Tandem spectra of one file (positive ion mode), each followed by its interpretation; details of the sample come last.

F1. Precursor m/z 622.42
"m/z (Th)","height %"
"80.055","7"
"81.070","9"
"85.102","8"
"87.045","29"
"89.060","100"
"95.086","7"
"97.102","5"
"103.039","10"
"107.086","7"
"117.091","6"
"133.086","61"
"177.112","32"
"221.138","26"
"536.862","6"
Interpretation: Low-mass fragments fit 107.086 C8H11+, 103.039 C4H7O3+, 97.102 C7H13+, 95.086 C7H11+, 89.060 C4H9O2+, 87.045 C4H7O2+, 85.102 C6H13+, 81.070 C6H9+. Retention time: 7.5 min.

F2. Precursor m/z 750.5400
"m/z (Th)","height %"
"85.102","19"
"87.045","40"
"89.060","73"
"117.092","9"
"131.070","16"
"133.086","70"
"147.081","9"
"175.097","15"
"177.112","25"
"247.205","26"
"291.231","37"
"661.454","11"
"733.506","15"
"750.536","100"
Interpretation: Low-mass fragments fit 117.092 C6H13O2+, 89.060 C4H9O2+, 87.045 C4H7O2+, 85.102 C6H13+. Retention time: 7.5 min.

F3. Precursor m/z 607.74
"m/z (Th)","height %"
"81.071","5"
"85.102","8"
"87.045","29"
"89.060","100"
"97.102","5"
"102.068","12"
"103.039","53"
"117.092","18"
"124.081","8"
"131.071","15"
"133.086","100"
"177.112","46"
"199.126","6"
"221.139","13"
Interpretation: Low-mass fragments fit 103.039 C4H7O3+, 97.102 C7H13+, 89.060 C4H9O2+, 87.045 C4H7O2+, 85.102 C6H13+. Retention time: 7.5 min.

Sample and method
Species: Homo sapiens
Acquired on: Q Exactive
Run details: material: feces; method: Q Exactive
Project: AMG SeedGrant
Tags: fecal, American gut, uk gut
